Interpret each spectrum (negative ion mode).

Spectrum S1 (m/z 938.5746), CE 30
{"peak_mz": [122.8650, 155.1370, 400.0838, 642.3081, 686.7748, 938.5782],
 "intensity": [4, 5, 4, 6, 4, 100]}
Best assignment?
Tentative composition C50H85NO13P-. This scan alone may not settle the call. Retention time: 7.0 min.

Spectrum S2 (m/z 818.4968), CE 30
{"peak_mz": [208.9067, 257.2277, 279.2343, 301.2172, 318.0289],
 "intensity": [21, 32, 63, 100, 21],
 "label": ["", "C19H29-", "", "C20H29O2-", "C15H11O6P-•"]}
Annotation?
Likely the lipid PE 40:8;O2 (C45H74NO10P, [M-H]-). Estimated probability 0.72. Retention time: 7.0 min.

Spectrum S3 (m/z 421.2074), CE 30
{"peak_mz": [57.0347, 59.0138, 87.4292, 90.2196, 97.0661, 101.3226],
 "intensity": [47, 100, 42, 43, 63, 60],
 "label": ["C3H5O-", "C2H3O2-", "", "", "C6H9O-", ""]}
What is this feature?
Tentative composition C19H33O10-. Estimated probability 0.52. The spectrum may be mixed. Retention time: 7.0 min.

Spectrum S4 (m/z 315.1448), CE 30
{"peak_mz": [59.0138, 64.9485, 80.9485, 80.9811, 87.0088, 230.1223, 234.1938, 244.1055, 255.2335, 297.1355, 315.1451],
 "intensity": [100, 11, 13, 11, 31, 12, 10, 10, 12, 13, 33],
 "label": ["C2H3O2-", "", "", "", "C3H3O3-", "", "", "", "", "", "C15H23O7- precursor"]}
Best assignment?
Composition C15H23O7-; not identified further. This scan alone may not settle the call. Estimated probability 0.93. Retention time: 7.0 min.

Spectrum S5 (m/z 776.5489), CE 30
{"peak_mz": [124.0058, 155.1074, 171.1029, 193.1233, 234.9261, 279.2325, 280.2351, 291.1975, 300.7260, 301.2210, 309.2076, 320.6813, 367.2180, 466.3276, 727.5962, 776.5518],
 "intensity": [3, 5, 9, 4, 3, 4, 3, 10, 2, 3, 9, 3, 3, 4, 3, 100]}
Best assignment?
No confident match or formula. Retention time: 7.0 min.

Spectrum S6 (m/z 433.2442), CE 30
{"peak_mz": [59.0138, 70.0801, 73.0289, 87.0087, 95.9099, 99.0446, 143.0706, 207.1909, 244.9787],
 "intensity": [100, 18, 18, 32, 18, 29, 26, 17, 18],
 "label": ["C2H3O2-", "", "C3H5O2-", "C3H3O3-", "", "C5H7O2-", "C7H11O3-", "", ""]}
Which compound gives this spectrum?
Tentative composition C21H37O9-. Estimated probability 0.60. The spectrum may be mixed. Retention time: 7.0 min.

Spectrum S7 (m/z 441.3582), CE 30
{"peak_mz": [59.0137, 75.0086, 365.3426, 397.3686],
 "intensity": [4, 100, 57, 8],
 "label": ["", "C2H3O3-", "C24H45O2-", "C25H49O3-"]}
What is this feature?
Tentative composition C26H49O5-. This scan alone may not settle the call. Estimated probability 0.75. Retention time: 7.0 min.

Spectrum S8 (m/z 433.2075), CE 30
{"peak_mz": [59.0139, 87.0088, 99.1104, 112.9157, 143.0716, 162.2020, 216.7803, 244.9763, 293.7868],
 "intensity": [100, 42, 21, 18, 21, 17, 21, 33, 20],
 "label": ["C2H3O2-", "C3H3O3-", "", "", "C7H11O3-", "", "", "", ""]}
What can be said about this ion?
Tentative composition C20H33O10-. This scan alone may not settle the call. Estimated probability 0.85. Retention time: 7.0 min.

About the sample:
Species: Caenorhabditis elegans
Mass spectrometer: Thermo Orbitrap ID-X Tribrid
Preparation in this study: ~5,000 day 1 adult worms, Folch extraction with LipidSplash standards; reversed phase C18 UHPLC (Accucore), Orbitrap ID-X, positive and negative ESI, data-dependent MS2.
Method: negative mode lipidomics, C18
Medium: NGM plates with OP50, 51 mM NaCl
Material: whole worms (day 1 adults)
Genotype: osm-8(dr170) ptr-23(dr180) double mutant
Time: day 1 adult
Data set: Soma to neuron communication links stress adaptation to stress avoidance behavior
